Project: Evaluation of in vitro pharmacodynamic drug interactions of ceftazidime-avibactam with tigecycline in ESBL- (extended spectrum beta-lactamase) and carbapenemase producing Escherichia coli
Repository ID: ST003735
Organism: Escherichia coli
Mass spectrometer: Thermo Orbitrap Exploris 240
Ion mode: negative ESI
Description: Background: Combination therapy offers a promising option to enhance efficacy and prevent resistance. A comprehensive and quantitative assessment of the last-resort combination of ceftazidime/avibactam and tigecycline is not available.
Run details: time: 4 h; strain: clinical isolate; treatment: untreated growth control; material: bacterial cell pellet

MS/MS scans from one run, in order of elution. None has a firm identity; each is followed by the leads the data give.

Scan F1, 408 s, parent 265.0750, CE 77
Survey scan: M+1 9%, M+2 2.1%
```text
[59.014,1.000] [C2H3O2-]
[93.098,0.114]
[121.089,0.381]
[194.886,0.122]
```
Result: Best ion formula, uncertain: C10H17O6S-. A better scan would help confirm this. Estimated probability 0.87.

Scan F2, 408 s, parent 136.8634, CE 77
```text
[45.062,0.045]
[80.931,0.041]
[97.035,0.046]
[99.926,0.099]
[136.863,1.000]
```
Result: Reads as inorganic or metal-containing ion. A better scan would help confirm this. Estimated probability 0.77. The spectrum may be mixed.

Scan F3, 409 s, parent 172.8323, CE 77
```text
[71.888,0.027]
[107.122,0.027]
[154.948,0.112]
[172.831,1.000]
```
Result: Reads as inorganic or metal-containing ion. Estimated probability 0.80.
